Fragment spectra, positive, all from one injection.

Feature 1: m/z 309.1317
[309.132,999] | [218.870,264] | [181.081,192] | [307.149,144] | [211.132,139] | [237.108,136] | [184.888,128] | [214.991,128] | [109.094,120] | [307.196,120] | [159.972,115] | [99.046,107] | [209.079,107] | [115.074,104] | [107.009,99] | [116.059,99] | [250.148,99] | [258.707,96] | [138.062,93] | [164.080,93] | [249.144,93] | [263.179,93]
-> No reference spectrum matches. Formula: undetermined. RT = 7.2 min

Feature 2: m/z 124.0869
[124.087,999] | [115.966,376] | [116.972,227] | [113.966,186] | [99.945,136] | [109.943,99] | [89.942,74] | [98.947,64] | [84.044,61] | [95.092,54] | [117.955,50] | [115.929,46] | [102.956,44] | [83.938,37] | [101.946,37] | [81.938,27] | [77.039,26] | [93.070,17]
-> Tentative composition C6H10N3+. A better scan would help confirm this. RT = 7.3 min

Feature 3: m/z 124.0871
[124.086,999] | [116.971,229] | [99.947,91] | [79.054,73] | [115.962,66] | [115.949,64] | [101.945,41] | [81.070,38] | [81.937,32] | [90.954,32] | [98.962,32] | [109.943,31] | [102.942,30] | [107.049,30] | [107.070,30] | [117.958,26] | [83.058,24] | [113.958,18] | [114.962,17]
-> Tentative composition C6H10N3+. A better scan would help confirm this. RT = 7.3 min

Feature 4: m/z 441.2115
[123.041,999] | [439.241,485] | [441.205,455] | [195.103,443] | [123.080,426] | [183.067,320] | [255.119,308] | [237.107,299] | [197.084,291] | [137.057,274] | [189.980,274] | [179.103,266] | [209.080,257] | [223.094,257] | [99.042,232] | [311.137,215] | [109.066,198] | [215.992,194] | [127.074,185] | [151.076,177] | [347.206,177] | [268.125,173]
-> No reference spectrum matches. Formula: undetermined. Low-mass fragments fit 109.066 C7H9O+. RT = 7.3 min

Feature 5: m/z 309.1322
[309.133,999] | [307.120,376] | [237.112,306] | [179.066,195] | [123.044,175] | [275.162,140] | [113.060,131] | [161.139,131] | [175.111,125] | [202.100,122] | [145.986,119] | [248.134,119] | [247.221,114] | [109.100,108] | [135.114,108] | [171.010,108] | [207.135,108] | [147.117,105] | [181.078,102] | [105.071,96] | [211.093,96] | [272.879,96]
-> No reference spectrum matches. Formula: undetermined. Low-mass fragments fit 161.139 C6H17N4O+, 147.117 C11H15+, 105.071 C8H9+. RT = 7.2 min

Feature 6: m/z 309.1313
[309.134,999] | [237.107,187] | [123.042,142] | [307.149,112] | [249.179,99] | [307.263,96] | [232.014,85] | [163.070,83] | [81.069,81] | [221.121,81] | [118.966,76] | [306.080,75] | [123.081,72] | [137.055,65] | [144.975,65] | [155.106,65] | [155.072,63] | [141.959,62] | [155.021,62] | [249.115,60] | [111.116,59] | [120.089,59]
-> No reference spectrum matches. Formula: undetermined. Low-mass fragments fit 123.081 C8H11O+, 111.116 C8H15+. RT = 7.1 min

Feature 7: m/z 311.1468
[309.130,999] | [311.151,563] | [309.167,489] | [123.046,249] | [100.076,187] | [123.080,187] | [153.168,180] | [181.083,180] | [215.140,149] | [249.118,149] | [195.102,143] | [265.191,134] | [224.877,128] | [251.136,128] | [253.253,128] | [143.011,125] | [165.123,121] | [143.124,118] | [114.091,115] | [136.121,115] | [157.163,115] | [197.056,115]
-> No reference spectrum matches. Formula: undetermined. Low-mass fragments fit 165.123 C6H17N2O3+. RT = 7.3 min

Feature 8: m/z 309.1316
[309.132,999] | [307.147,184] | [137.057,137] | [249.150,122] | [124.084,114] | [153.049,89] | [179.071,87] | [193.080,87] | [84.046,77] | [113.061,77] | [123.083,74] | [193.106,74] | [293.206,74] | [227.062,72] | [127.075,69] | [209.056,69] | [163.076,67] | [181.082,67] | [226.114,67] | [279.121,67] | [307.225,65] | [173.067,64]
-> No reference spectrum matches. Formula: undetermined. Mass differences fit CH2O to 279.121. RT = 7.2 min

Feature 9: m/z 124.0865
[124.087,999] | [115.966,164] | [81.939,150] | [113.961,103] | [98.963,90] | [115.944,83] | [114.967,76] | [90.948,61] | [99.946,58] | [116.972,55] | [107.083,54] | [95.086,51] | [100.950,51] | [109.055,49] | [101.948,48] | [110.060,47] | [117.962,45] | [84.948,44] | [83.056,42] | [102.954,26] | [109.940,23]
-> Tentative composition C6H10N3+. A better scan would help confirm this. RT = 7.2 min

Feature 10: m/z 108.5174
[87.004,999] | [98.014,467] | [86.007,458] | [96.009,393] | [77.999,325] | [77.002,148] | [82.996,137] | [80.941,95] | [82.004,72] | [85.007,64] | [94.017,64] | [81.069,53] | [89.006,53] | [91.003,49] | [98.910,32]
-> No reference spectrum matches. Formula: undetermined. RT = 7.0 min

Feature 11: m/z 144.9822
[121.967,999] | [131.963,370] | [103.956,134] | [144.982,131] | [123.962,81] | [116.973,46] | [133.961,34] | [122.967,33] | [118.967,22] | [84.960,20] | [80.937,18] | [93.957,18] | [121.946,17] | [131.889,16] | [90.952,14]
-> Reads as inorganic or metal-containing ion. Estimated probability 0.80. RT = 7.4 min

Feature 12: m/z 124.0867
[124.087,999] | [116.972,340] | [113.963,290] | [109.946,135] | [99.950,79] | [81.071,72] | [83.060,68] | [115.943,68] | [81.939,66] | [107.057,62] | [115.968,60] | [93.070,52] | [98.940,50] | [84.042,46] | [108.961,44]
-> The ion is C6H10N3+. A better scan would help confirm this. RT = 7.4 min

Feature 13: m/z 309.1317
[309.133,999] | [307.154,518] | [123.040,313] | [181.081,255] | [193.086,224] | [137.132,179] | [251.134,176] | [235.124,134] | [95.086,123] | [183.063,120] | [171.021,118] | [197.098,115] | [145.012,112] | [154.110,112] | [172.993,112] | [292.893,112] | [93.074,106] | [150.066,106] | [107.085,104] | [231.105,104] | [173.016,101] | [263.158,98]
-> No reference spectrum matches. Formula: undetermined. Low-mass fragments fit 95.086 C7H11+. RT = 7.4 min

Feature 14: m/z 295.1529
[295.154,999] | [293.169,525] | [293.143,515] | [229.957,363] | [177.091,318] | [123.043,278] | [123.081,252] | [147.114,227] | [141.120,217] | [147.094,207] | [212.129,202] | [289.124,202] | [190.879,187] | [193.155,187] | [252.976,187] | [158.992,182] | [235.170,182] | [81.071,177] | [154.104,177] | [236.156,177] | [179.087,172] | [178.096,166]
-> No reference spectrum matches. Formula: undetermined. Low-mass fragments fit 123.081 C8H11O+, 81.071 C6H9+. RT = 7.4 min

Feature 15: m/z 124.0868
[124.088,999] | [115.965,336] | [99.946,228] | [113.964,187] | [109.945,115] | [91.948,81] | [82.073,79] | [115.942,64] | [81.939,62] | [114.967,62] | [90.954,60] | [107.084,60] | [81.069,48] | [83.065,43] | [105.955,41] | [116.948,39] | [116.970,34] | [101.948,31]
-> Tentative composition C6H10N3+. A better scan would help confirm this. RT = 7.3 min

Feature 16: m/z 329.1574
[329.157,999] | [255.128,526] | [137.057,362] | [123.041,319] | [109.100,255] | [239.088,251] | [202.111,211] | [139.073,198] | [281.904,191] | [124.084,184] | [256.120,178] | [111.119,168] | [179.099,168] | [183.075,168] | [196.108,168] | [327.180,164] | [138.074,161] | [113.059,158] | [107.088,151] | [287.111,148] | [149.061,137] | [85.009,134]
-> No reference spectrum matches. Formula: undetermined. Mass differences fit C3H6 to 287.111. RT = 7.4 min

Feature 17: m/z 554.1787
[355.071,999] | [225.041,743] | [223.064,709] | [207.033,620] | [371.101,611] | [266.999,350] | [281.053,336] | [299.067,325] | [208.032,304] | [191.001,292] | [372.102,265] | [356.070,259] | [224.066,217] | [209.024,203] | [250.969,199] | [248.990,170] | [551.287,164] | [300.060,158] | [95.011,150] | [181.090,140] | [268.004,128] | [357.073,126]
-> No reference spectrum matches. Formula: undetermined. RT = 7.1 min

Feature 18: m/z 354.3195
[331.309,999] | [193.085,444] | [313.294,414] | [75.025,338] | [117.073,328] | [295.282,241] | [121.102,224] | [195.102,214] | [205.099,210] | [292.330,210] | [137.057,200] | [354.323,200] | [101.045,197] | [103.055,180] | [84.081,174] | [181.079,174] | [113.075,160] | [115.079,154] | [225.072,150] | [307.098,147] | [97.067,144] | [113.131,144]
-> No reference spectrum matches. Formula: undetermined. Low-mass fragments fit 121.102 C9H13+, 103.055 C8H7+, 84.081 C5H10N+. RT = 7.3 min

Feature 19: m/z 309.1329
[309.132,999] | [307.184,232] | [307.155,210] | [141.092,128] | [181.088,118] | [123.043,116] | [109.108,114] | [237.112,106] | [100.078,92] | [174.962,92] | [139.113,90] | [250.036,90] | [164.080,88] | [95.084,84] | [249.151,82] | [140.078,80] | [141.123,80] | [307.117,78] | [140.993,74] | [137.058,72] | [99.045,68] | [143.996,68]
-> Tentative composition C16H21O6+. This spectrum alone may not be enough to confirm it. RT = 7.3 min

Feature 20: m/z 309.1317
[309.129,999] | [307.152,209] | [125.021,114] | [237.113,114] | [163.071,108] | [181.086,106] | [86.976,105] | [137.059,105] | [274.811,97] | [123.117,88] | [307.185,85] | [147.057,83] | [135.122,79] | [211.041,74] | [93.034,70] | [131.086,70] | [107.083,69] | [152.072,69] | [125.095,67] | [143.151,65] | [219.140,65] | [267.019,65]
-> Tentative composition C11H21N2O8+. This spectrum alone may not be enough to confirm it. RT = 7.4 min

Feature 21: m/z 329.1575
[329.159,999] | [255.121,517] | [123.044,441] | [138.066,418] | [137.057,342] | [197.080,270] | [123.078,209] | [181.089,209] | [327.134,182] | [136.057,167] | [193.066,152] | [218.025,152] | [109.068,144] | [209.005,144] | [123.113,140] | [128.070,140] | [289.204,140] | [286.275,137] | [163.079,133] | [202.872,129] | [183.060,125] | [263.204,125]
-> Tentative composition C14H26NaO7+. Another ion of the same compound would help confirm this. RT = 7.4 min

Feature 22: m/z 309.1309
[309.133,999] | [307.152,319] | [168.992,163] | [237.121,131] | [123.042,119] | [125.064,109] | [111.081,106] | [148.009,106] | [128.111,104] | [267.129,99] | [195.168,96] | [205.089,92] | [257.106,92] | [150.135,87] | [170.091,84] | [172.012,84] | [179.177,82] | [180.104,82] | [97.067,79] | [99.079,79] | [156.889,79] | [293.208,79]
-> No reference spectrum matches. Formula: undetermined. Low-mass fragments fit 111.081 C7H11O+. RT = 7.3 min

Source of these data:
MS platform: maXis
Study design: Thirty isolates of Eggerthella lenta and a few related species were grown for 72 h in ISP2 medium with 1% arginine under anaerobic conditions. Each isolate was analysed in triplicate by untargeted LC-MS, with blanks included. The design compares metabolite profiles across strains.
Sample metadata: method: maXis; run type: blank
Title: UCSF E lenta cultures of 30 isolates
MassIVE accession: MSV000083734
